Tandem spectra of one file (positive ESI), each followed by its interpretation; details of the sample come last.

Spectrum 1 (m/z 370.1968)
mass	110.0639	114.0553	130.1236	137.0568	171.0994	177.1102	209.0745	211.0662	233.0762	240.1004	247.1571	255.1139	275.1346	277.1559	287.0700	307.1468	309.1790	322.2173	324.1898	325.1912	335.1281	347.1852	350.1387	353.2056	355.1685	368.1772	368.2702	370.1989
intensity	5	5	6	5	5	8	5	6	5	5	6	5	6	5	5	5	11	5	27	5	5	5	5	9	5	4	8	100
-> Losses from the precursor: CH2O2 to 324.1898. By mass alone: 130.1236 C7H16NO+, 114.0553 C5H8NO2+. Eluted at 2.2 min.

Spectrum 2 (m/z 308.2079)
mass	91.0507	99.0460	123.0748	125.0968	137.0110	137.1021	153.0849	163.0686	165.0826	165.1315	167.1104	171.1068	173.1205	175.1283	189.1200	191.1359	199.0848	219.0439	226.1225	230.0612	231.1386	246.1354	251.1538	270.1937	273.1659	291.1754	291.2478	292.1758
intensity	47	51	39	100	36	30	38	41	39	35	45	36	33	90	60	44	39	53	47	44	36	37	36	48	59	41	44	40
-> Unassigned. Eluted at 4.0 min.

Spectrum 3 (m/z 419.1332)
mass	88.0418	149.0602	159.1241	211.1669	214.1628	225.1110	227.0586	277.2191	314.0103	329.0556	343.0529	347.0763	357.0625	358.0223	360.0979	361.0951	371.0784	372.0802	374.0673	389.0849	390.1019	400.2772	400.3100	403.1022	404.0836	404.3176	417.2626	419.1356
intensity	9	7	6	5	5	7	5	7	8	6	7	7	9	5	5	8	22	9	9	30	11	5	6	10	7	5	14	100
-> Ion C21H23O9+, likely [M+H]+ of C21H22O9; structure open. Eluted at 5.4 min.

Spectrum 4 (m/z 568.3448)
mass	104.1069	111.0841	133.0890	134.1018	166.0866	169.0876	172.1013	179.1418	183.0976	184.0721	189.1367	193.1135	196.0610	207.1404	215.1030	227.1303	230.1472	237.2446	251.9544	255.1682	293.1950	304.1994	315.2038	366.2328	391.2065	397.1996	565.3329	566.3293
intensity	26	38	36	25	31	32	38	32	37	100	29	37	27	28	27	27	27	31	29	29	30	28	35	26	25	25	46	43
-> By mass alone: 104.1069 C5H14NO+. Eluted at 5.6 min.

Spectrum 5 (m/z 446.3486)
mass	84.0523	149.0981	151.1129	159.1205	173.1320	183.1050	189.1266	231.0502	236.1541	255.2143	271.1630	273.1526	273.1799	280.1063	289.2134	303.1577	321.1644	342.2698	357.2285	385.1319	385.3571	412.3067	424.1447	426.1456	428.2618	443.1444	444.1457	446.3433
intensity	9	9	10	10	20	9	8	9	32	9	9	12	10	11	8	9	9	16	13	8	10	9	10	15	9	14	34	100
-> Best ion formula, uncertain: C24H48NO6+. This scan alone may not settle the call. Eluted at 5.7 min.

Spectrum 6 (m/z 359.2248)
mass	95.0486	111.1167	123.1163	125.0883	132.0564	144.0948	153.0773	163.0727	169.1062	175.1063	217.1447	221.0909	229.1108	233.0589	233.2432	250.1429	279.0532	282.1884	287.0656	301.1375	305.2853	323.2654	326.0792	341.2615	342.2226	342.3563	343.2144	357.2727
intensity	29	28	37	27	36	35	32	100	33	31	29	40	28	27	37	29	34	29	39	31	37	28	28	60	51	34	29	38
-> By mass alone: 123.1163 C9H15+, 111.1167 C8H15+. Eluted at 6.5 min.

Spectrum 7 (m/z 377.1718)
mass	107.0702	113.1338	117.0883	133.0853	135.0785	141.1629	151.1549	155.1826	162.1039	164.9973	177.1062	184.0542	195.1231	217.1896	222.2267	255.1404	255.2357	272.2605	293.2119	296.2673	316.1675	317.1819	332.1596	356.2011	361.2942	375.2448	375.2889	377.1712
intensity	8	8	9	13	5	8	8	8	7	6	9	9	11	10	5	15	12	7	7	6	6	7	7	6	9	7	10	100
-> By mass alone: 141.1629 C10H21+, 107.0702 C4H11O3+. Eluted at 7.1 min.

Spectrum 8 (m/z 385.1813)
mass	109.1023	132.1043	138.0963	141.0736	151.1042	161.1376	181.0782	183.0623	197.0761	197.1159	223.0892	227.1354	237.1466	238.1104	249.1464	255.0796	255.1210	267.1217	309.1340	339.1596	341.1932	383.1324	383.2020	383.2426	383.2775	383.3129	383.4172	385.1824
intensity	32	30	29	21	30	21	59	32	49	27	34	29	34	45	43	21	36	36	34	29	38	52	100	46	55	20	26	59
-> Losses from the precursor: CO2 to 341.1932. By mass alone: 109.1023 C8H13+. Eluted at 9.8 min.

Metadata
Organism or sample type: Homo sapiens
Instrument: maXis
Preparation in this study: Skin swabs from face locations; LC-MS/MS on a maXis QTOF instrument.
Sample metadata: material: facial skin swab; treatment: no cleanser (washout, water only); time: end of washout, week 4
Project: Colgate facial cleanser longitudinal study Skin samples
